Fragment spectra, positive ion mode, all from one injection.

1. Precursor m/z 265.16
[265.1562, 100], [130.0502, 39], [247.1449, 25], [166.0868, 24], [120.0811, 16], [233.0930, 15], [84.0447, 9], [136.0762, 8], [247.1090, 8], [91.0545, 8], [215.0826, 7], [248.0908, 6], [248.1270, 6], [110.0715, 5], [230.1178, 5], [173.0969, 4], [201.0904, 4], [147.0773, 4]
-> Fragments with one fitting formula: 91.0545 C7H7+. Elutes at 3.4 min.

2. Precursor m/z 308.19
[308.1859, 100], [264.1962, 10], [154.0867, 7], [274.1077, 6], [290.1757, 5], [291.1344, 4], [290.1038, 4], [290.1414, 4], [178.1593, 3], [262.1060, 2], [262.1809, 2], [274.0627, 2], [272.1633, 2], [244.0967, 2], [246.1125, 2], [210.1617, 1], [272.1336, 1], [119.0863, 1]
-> Unknown. Elutes at 3.4 min.

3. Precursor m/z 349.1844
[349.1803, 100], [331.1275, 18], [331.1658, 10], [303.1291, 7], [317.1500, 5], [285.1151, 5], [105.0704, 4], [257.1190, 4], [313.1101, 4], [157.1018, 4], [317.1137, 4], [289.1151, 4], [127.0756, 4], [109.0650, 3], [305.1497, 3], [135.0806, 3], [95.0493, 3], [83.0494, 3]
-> Fragments with one fitting formula: 157.1018 C12H13+, 135.0806 C9H11O+, 127.0756 C7H11O2+, 109.0650 C7H9O+, 105.0704 C8H9+, 95.0493 C6H7O+, 83.0494 C5H7O+. Elutes at 3.3 min.

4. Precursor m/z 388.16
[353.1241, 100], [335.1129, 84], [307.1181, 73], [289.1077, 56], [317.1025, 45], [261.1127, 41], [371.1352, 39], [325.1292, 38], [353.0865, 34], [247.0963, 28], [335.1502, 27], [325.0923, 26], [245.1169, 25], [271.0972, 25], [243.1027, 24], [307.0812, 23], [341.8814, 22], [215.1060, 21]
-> No annotation. Elutes at 3.4 min.

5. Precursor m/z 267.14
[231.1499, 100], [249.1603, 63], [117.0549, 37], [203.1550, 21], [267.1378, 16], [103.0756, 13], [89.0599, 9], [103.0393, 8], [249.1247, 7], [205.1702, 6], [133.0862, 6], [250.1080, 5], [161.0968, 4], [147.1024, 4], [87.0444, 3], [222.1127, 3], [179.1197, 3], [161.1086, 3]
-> Fragments with one fitting formula: 103.0756 C5H11O2+, 89.0599 C4H9O2+. Elutes at 3.4 min.

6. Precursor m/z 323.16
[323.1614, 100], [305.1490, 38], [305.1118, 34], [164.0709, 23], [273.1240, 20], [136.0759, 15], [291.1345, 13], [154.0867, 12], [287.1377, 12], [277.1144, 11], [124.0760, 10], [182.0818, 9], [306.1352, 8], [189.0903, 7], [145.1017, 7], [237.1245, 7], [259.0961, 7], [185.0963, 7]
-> Fragments with one fitting formula: 154.0867 C8H12NO2+, 145.1017 C11H13+, 136.0759 C8H10NO+, 124.0760 C7H10NO+. Elutes at 3.4 min.

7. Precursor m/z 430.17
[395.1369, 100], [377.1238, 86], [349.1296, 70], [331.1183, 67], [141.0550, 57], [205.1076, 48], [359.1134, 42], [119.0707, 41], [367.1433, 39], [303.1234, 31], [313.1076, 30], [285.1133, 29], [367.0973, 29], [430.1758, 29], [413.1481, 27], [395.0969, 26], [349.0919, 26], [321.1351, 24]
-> Fragments with one fitting formula: 141.0550 C7H9O3+, 119.0707 C5H11O3+. Elutes at 3.4 min.

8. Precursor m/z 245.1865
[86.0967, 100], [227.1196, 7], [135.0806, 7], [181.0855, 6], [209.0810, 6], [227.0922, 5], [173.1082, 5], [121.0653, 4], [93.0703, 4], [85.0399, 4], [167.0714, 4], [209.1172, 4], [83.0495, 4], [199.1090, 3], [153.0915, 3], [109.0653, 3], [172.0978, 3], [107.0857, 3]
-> Fragments with one fitting formula: 86.0967 C5H12N+. Elutes at 3.5 min.

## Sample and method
Source given for the study: environmental samples
Instrument: Q Exactive
Study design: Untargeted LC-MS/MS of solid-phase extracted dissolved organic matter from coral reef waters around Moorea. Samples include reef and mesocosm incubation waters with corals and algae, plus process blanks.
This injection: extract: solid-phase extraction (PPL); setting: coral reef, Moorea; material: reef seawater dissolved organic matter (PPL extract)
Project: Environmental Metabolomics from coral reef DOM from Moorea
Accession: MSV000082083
